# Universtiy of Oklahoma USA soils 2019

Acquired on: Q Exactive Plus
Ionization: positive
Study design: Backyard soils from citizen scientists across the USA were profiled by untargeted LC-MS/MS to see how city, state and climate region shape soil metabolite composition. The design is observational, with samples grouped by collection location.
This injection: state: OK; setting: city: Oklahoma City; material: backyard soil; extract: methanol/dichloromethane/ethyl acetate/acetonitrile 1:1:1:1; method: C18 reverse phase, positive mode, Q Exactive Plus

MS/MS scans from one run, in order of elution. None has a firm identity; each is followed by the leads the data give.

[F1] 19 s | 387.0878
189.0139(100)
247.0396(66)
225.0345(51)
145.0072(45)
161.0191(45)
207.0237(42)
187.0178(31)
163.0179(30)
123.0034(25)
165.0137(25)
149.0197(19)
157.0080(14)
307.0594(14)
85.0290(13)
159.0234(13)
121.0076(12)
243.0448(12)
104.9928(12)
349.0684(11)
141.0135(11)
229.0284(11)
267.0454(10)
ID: Losses from the precursor: C6H10O5 to 225.0345, C6H12O6 to 207.0237. By mass alone: 85.0290 C4H5O2+.

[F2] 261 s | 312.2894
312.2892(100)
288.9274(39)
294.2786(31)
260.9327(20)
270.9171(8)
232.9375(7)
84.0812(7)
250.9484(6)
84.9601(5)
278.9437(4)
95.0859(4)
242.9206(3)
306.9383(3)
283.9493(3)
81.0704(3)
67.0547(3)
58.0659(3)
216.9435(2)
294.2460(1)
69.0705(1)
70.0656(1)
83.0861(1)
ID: Best ion formula, uncertain: C19H38NO2+.

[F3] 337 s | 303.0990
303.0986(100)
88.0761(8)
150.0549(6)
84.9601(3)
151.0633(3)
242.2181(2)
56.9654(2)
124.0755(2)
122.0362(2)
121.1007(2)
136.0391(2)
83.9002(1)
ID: By mass alone: 121.1007 C9H13+, 88.0761 C4H10NO+.

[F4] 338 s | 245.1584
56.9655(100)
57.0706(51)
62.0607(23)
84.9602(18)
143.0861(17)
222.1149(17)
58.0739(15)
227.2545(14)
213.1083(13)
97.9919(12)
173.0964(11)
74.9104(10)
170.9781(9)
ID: By mass alone: 62.0607 C2H8NO+, 57.0706 C4H9+.

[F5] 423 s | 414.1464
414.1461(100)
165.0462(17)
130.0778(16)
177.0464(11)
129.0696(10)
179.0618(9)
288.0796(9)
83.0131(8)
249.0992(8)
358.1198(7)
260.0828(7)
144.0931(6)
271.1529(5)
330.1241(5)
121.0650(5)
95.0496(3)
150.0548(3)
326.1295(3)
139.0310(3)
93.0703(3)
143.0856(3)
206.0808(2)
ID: Best ion formula, uncertain: C23H25ClNO4+.
Peak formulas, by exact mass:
- 83.0131: C4H3O2+
- 93.0703: C7H9+
- 95.0496: C6H7O+
- 121.0650: C8H9O+
- 129.0696: C10H9+
- 130.0778: C10H10+•
- 139.0310: C8H8Cl+
- 143.0856: C11H11+
- 144.0931: C11H12+•
- 150.0548: C8H8NO2+
- 165.0462: C10H10Cl+
- 177.0464: C11H10Cl+
- 179.0618: C11H12Cl+
- 206.0808: C11H12NO3+
- 249.0992: C13H15NO4+•
- 260.0828: C18H12O2+•
- 288.0796: C16H15ClNO2+
- 358.1198: C20H21ClNO3+
- 414.1461: C23H25ClNO4+ (precursor)

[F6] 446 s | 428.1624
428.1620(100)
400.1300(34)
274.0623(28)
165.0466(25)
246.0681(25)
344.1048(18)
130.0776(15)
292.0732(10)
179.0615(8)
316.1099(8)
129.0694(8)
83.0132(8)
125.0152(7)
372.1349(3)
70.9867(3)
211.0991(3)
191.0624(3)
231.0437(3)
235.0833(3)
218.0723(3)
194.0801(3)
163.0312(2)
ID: By mass alone: 129.0694 C10H9+, 83.0132 C4H3O2+.

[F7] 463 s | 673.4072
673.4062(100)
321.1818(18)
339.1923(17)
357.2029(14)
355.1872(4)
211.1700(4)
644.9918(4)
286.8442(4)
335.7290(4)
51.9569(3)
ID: C40H58NaO7+; most likely C40H58O7 as [M+Na]+. No structure assigned.
Chance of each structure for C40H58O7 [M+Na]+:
- 4% CC1=CC2OC(OOC3OC4C=C(C)CCC=C(C)CCC5OC5(C)CC(O)C4=C3C)C(C)=C2CCC2(C)OC2CCC(C)=CCC1 (in silico)
- 3% CC1=CC2OC(OOC3OC4C=C(CO)CCC=C(C)CCC5OC5(C)CCC4=C3C)C(C)=C2CCC2(C)OC2CCC(C)=CCC1 (in silico)
- 3% CC1=CC2OC(OOC3OC4C=C(C)CC(O)C=C(C)CCC5OC5(C)CCC4=C3C)C(C)=C2CCC2(C)OC2CCC(C)=CCC1 (in silico)
- 90% something else
Peak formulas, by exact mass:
- 211.1700: C13H23O2+
- 321.1818: C20H26NaO2+
- 339.1923: C20H28NaO3+
- 355.1872: C20H28NaO4+
- 357.2029: C20H30NaO4+
- 673.4062: C40H58NaO7+ (precursor)

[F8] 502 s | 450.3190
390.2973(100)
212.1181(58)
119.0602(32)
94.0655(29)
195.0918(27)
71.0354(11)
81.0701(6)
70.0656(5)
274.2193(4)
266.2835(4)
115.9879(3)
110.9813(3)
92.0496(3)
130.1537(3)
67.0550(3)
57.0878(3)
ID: Losses from the precursor: C2H4O2 to 390.2973. By mass alone: 119.0602 C7H7N2+, 94.0655 C6H8N+, 81.0701 C6H9+, 70.0656 C4H8N+.

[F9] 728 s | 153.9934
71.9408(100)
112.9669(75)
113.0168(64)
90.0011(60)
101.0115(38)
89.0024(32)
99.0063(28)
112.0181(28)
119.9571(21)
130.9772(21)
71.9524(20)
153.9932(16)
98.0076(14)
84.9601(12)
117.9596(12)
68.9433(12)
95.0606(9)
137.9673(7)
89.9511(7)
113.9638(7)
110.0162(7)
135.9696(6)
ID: Likely inorganic or metal-containing ion. This scan alone may not settle the call.
